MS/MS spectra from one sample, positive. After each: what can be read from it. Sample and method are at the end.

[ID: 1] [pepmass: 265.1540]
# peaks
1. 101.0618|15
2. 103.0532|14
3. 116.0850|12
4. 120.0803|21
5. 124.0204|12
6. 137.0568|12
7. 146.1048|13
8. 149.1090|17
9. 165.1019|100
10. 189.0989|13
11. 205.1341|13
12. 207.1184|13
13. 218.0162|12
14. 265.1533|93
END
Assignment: C14H21N2O3+; most likely C14H20N2O3 as [M+H]+. No structure assigned. Retention 55 s.

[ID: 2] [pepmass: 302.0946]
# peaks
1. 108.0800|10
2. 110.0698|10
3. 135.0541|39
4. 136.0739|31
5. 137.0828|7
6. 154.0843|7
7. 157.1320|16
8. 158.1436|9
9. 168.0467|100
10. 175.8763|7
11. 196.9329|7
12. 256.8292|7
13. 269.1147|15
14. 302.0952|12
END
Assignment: Tentative composition C15H16N3O2S+. (p = 0.52). Retention 126 s.
Peak formulas, by exact mass: 108.0800 C7H10N+ | 135.0541 C7H7N2O+ | 168.0467 C8H10NOS+ | 269.1147 C15H15N3O2+• | 302.0952 C15H16N3O2S+ (precursor)
Chance of each structure for C15H15N3O2S [M+H]+: COc1ccnc(CSc2nc3c(O)cccc3[nH]2)c1C (in silico) (11%) | Cc1c[nH]c(CSc2nc3ccc(O)cc3[nH]2)c(C)c1=O (8%) | other (81%)

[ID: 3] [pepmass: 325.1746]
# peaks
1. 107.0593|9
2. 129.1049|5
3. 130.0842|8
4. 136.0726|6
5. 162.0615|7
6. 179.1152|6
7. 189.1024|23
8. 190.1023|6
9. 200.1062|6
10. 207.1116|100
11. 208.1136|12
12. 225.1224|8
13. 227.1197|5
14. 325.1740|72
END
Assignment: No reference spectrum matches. Candidate ion formulas, none certain: C16H25N2O5+ (30% of fragment height). Retention 135 s.

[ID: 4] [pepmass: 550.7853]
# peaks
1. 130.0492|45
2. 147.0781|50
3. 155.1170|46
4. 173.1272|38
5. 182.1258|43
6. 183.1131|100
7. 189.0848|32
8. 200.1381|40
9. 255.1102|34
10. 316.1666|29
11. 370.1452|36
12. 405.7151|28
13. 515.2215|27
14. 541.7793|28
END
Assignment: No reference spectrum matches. No confident formula. By mass alone: 155.1170 C8H15N2O+, 130.0492 C5H8NO3+. Retention 138 s.

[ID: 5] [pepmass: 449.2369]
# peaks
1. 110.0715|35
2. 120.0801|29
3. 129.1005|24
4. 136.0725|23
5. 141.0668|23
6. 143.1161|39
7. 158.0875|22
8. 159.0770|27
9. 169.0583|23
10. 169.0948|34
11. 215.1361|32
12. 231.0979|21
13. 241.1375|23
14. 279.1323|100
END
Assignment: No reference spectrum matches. No confident formula. By mass alone: 120.0801 C8H10N+. Possible markers: 120.0801 (phenylalanine immonium). Retention 144 s.

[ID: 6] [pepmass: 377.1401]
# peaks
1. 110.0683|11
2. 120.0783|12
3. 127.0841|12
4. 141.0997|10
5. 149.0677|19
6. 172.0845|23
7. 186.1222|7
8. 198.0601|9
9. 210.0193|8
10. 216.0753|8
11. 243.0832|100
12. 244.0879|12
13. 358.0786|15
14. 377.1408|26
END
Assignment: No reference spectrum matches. No confident formula. Retention 149 s.

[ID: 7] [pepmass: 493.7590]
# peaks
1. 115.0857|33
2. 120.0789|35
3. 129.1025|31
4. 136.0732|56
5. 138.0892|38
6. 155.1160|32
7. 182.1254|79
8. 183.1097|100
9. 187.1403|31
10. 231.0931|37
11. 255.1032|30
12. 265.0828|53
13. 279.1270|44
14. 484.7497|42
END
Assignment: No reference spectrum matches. No confident formula. By mass alone: 115.0857 C5H11N2O+. Retention 151 s.

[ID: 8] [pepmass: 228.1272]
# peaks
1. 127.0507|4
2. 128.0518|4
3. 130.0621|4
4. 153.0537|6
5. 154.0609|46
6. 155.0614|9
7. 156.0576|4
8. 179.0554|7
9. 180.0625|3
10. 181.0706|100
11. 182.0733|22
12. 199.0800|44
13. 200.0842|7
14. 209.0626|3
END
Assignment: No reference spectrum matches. No confident formula. Retention 153 s.

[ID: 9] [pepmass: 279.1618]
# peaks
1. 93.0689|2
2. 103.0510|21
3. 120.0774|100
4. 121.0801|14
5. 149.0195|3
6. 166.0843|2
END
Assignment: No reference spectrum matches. Candidate ion formulas, none certain: C13H27O4S+ (31% of fragment height). Retention 156 s.

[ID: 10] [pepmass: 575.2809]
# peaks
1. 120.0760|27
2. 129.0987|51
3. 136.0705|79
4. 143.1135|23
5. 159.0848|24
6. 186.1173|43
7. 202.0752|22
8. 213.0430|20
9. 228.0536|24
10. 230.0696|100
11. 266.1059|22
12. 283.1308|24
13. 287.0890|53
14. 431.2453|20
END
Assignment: Tentative composition C27H39N6O8+. The call may need more than this one scan. (p = 0.64). Retention 157 s.
Peak formulas, by exact mass: 120.0760 C3H10N3O2+ | 136.0705 C3H10N3O3+ | 230.0696 C15H8N3+ | 283.1308 C16H17N3O2+• | 287.0890 C14H13N3O4+•
Chance of each structure for C27H38N6O8 [M+H]+: NC(=O)CCC(NC(=O)C1CCCN1C(=O)C1CCCN1C(=O)C(N)Cc1ccccc1)C(=O)NC(CO)C(=O)O (21%) | other (79%)

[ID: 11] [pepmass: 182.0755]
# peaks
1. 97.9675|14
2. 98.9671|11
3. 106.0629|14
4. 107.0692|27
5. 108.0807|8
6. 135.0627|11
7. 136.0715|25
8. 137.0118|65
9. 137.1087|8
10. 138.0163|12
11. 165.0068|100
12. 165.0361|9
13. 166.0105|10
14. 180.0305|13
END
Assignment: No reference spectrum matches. No confident formula. By mass alone: 108.0807 C7H10N+. Retention 158 s.

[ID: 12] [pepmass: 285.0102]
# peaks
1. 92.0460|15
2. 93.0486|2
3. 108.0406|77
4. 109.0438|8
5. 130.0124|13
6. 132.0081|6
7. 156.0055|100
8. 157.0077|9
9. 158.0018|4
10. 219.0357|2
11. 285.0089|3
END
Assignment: Tentative composition C9H9N4O3S2+. (p = 0.59). Retention 161 s.
Peak formulas, by exact mass: 156.0055 C7H8S2+• | 158.0018 C4H4N3O2S+ | 285.0089 C9H9N4O3S2+ (precursor)
Chance of each structure for C9H8N4O3S2 [M+H]+: Nc1ccc(S(=O)(=O)Nc2ncc(N=O)s2)cc1 (in silico) (18%) | other (82%)

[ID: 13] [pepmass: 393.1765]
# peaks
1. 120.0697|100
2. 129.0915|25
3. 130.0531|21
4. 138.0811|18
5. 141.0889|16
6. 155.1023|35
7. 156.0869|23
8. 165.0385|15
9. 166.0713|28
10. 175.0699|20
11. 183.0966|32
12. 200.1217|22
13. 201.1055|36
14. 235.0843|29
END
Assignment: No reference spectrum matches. No confident formula. By mass alone: 166.0713 C6H8N5O+. Retention 163 s.

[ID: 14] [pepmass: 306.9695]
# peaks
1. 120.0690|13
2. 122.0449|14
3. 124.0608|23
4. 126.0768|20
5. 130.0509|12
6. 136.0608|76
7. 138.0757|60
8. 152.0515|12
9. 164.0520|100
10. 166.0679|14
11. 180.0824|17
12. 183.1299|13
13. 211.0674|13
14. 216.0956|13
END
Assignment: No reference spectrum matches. No confident formula. Retention 164 s.

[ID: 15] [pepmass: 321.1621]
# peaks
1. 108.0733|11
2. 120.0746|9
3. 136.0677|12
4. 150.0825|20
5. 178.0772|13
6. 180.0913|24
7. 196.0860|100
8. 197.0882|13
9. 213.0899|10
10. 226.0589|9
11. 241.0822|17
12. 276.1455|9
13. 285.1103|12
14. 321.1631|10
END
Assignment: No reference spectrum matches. No confident formula. Retention 166 s.

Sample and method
Organism: Homo sapiens
Instrument: maXis
Preparation in this study: C18 reversed-phase LC-MS/MS, positive polarity, maXis instrument.
This injection: material: stool; clinical group: inflammatory bowel disease; method: C18 LC-MS/MS, positive mode, maXis
Dataset: IBD Biobank Stool Samples - C18-LC-MS/MS Positive Polarity
Repository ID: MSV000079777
